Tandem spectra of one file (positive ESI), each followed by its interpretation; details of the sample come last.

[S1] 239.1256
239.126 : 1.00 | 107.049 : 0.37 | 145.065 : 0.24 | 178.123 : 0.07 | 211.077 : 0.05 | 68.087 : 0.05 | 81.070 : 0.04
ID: Best ion formula, uncertain: C11H20NaO4+. It comes off at 189 s.
Possible structures for C11H20O4 [M+Na]+ (probability): Undecanedioic acid, O=C(O)CCCCCCCCCC(=O)O (6%); 10-Methoxy-10-oxodecanoic acid, COC(=O)CCCCCCCCC(=O)O (3%); Dimethyl azelate, COC(=O)CCCCCCCC(=O)OC (3%); something else (88%)
Peak assignments: m/z 81.070 C6H9+; m/z 107.049 C7H7O+; m/z 239.126 C11H20NaO4+ (precursor)

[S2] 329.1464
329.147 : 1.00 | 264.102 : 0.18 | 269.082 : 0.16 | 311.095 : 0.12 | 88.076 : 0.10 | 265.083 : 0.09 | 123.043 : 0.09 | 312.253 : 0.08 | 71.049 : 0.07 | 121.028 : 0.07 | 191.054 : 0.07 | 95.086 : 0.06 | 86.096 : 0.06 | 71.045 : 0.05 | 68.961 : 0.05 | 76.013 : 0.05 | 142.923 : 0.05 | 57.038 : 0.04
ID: Best ion formula, uncertain: C16H22N2NaO4+. A better scan would help confirm this. It comes off at 186 s.

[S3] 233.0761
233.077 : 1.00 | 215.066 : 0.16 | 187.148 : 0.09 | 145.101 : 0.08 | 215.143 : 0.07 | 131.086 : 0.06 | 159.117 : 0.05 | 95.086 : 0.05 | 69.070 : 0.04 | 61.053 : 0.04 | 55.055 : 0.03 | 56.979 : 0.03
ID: Mass differences fit H2O to 215.066. Small ions: 145.101 C11H13+, 131.086 C10H11+. It comes off at 189 s.

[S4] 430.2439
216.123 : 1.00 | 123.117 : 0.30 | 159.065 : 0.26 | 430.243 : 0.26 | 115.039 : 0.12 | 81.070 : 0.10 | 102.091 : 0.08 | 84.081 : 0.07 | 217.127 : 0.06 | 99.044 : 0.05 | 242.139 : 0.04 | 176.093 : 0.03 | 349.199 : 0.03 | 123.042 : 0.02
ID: Likely COC(=O)CCC(=O)OCCN1C(C)(C)CC(OC(=O)CCC(=O)OC)CC1(C)C (C21H35NO8, [M+H]+). It comes off at 186 s.
Possible structures for C21H35NO8 [M+H]+ (probability): COC(=O)CCC(=O)OCCN1C(C)(C)CC(OC(=O)CCC(=O)OC)CC1(C)C (78%); something else (22%)
Peak assignments: m/z 81.070 C6H9+; m/z 84.081 C5H10N+ tetrahydropyridinium (piperidine type); m/z 99.044 C5H7O2+; m/z 102.091 C5H12NO+; m/z 115.039 C5H7O3+; m/z 123.117 C9H15+; m/z 159.065 C7H11O4+; m/z 216.123 C10H18NO4+; m/z 430.243 C21H36NO8+ (precursor)

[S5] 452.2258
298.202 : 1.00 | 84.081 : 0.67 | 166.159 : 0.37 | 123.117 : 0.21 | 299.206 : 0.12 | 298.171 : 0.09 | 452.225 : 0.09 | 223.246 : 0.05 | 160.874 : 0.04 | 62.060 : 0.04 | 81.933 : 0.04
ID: Tentatively COC(=O)CCC(=O)OCCN1C(C)(C)CC(OC(=O)CCC(=O)OC)CC1(C)C (C21H35NO8, [M+Na]+). It comes off at 185 s.
Possible structures for C21H35NO8 [M+Na]+ (probability): COC(=O)CCC(=O)OCCN1C(C)(C)CC(OC(=O)CCC(=O)OC)CC1(C)C (52%); something else (48%)
Peak assignments: m/z 62.060 C2H8NO+; m/z 84.081 C5H10N+; m/z 123.117 C9H15+; m/z 166.159 C11H20N+; m/z 298.202 C16H28NO4+; m/z 452.225 C21H35NNaO8+ (precursor)

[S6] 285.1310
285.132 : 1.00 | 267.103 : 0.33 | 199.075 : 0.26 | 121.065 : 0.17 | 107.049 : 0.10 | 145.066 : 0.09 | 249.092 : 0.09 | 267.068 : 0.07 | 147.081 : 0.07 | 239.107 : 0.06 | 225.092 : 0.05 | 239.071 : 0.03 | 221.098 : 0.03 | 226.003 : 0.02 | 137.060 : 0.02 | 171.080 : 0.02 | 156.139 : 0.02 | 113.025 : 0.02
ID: Likely calcium adduct ion: CaC12H25N2OS+. It comes off at 187 s.

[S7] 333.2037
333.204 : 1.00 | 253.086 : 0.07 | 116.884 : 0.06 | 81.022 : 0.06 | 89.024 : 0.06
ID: Best ion formula, uncertain: C18H30NaO4+. Another ion of the same compound would help confirm this. It comes off at 188 s.

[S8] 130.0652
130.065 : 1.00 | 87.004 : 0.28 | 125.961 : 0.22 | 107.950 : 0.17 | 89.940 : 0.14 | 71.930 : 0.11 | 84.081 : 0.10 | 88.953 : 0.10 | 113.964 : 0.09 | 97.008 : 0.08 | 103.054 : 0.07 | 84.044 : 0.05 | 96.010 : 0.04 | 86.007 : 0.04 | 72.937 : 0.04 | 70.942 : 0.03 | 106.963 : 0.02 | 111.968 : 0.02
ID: Best ion formula, uncertain: C9H8N+. It comes off at 189 s.

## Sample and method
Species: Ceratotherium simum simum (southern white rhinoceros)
MS platform: Q Exactive
This injection: method: C18 reverse phase, positive ESI, Q Exactive; latitude and longitude as deposited: 32.88 N, 117.23 W; extract: methanol-water (1:1); material: feces; health: healthy; setting: zoo; sex: female
Study: SD Zoo - Rhino fecal samples 2019
